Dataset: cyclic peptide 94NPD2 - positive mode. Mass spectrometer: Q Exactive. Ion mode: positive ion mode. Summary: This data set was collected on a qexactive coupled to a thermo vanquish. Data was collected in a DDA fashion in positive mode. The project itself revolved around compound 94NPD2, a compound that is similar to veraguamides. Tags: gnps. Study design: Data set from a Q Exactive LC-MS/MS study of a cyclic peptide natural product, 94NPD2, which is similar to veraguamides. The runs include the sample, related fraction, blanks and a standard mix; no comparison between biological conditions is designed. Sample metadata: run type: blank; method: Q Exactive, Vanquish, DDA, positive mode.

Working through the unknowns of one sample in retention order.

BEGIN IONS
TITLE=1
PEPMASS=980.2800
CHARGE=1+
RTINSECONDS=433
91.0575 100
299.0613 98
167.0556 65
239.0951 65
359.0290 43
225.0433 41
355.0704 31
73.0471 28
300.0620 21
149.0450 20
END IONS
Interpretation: Reads as siloxane background ion. Confidence 0.95.

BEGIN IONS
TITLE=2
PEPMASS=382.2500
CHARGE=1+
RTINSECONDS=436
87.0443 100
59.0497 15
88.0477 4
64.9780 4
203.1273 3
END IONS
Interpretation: By mass alone: 87.0443 C4H7O2+, 59.0497 C3H7O+.

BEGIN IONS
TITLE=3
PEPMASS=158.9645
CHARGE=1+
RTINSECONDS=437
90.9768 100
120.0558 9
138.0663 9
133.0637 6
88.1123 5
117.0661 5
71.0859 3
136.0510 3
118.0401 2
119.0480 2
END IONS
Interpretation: Reads as inorganic or metal-containing ion. Confidence 0.80.

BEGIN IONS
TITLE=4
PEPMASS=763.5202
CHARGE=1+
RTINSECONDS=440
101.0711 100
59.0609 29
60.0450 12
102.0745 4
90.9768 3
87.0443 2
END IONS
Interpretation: By mass alone: 101.0711 C4H9N2O+, 60.0450 C2H6NO+, 59.0609 C2H7N2+.

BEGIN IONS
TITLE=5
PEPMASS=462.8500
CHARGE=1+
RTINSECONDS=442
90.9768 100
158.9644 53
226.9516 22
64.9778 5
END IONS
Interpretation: Likely salt cluster ion: C4H8O10Cl2Na6K+. Confidence 0.87.

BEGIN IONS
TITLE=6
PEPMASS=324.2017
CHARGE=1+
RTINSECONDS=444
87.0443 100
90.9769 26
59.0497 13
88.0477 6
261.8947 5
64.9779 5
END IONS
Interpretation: Ranked ion formulas (unconfirmed): C14H30NO7+, score 0.24. By mass alone: 87.0443 C4H7O2+, 59.0497 C3H7O+.

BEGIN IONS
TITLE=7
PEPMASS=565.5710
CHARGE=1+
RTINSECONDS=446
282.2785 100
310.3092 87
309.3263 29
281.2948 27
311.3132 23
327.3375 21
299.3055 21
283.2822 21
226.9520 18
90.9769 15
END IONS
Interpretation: Likely N-[2-(hexadecanoylamino)ethyl]octadecanamide, CCCCCCCCCCCCCCCCCC(=O)NCCNC(=O)CCCCCCCCCCCCCCC or a close isomer (C36H72N2O2, [M+H]+). Likely class: Fatty Acyls. Confidence 0.73.
Peak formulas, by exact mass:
m/z 281.2948 C18H37N2+
m/z 282.2785 C18H36NO+
m/z 299.3055 C18H39N2O+
m/z 309.3263 C20H41N2+
m/z 310.3092 C20H40NO+
m/z 327.3375 C20H43N2O+
Structure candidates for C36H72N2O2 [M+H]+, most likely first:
N-[2-(hexadecanoylamino)ethyl]octadecanamide, CCCCCCCCCCCCCCCCCC(=O)NCCNC(=O)CCCCCCCCCCCCCCC (73%)
none of these (27%)

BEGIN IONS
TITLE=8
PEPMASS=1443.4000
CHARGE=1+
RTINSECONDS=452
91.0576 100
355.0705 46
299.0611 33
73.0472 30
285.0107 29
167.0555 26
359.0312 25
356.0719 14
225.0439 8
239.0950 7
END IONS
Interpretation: Reads as siloxane background ion. Confidence 0.95.

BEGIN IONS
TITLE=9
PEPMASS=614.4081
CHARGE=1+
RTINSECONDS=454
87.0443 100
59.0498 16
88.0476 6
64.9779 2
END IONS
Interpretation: Tentative composition C29H60NO12+. Confidence 0.52.
Peak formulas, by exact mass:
m/z 59.0498 C3H7O+
m/z 87.0443 C4H7O2+

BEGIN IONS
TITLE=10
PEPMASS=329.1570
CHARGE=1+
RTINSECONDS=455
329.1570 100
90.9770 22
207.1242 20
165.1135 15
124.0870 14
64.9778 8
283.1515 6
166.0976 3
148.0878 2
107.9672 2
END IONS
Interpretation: Tentative composition C14H26NaO7+. Another ion of the same compound would help confirm this. Confidence 0.71.
Peak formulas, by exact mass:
m/z 165.1135 C7H17O4+
m/z 207.1242 C9H19O5+
m/z 283.1515 C13H24NaO5+
m/z 329.1570 C14H26NaO7+ (precursor)

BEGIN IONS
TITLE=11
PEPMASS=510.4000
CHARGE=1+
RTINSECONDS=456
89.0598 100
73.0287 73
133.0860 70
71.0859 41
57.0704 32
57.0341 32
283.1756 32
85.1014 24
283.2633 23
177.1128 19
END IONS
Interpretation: C26H56NO8+; most likely C26H52O8 as [M+NH4]+. No structure assigned. Confidence 0.89.
Peak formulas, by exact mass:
m/z 57.0341 C3H5O+
m/z 57.0704 C4H9+
m/z 71.0859 C5H11+
m/z 73.0287 C3H5O2+
m/z 85.1014 C6H13+
m/z 89.0598 C4H9O2+
m/z 133.0860 C6H13O3+
m/z 177.1128 C8H17O4+
m/z 283.1756 C12H27O7+
Structure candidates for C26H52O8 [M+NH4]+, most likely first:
CCCCCCCCCCCCCC(=O)OCCOCCOCCOCCOCCOCCO (30%)
none of these (70%)

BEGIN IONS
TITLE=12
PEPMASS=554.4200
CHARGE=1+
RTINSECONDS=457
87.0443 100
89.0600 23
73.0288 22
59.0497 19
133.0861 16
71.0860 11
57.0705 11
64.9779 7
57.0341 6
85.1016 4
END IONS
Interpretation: By mass alone: 89.0600 C4H9O2+, 87.0443 C4H7O2+, 73.0288 C3H5O2+, 71.0860 C5H11+, 59.0497 C3H7O+, 57.0705 C4H9+, 57.0341 C3H5O+.

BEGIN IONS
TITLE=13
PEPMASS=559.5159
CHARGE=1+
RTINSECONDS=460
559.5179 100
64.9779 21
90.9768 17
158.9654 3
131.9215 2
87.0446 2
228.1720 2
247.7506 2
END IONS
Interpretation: Tentative composition C34H68N2NaO2+. Another ion of the same compound would help confirm this.

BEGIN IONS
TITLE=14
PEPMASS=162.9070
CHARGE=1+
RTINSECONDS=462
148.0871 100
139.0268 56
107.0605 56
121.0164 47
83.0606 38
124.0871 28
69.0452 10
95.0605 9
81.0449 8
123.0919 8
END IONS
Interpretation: Unassigned.

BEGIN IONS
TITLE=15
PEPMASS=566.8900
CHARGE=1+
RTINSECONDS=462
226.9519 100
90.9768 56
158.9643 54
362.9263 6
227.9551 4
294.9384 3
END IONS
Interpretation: Reads as inorganic or metal-containing ion. Confidence 0.80.

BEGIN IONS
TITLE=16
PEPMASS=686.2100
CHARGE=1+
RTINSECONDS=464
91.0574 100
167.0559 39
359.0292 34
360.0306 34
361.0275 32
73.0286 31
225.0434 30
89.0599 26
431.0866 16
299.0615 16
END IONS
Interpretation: Reads as siloxane background ion. Confidence 0.95.

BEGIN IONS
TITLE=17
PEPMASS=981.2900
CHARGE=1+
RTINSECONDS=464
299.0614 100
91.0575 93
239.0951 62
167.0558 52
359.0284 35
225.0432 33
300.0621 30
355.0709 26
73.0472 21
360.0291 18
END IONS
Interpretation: Reads as siloxane background ion. Confidence 0.95.

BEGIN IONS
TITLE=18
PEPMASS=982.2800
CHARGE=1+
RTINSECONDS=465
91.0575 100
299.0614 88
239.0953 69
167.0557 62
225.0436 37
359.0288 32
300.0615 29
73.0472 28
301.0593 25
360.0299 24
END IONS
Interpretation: Reads as siloxane background ion. Confidence 0.95.

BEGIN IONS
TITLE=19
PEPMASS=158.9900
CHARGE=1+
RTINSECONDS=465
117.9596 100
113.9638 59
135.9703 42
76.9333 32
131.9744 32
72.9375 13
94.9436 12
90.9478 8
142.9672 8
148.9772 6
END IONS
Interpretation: Reads as inorganic or metal-containing ion. Confidence 0.80.

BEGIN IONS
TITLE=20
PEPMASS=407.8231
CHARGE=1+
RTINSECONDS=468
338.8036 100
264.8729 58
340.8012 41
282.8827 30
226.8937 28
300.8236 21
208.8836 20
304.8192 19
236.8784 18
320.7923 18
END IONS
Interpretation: Reads as inorganic or metal-containing ion. Confidence 0.80.

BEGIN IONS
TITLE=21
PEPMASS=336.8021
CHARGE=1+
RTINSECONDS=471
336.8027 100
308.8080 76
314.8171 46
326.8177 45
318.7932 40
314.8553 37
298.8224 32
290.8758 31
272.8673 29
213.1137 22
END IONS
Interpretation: Reads as inorganic or metal-containing ion. Confidence 0.80.

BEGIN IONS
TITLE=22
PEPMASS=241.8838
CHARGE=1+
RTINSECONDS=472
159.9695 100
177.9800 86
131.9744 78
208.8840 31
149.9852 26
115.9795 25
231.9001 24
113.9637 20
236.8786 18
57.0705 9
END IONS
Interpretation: Reads as inorganic or metal-containing ion. Confidence 0.80.

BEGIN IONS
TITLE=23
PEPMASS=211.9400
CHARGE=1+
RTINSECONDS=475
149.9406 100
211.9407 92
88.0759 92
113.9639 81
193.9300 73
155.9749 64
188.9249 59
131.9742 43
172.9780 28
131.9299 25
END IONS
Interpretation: Reads as inorganic or metal-containing ion. Confidence 0.80.

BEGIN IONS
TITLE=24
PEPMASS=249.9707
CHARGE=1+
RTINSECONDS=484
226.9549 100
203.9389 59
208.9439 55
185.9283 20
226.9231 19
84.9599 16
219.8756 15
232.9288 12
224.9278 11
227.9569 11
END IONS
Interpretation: Reads as inorganic or metal-containing ion. Confidence 0.80.

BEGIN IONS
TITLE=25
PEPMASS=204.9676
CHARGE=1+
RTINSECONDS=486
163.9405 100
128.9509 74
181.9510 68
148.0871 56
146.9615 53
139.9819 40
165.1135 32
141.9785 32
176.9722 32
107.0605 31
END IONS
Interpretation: Reads as inorganic or metal-containing ion. Confidence 0.80.

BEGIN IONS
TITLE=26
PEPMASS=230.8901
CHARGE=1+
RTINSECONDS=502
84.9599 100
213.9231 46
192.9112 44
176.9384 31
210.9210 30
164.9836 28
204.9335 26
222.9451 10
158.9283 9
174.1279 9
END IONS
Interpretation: Tentative composition C4HBrNaO5+. Some main peaks are unassigned, so the spectrum may be mixed.
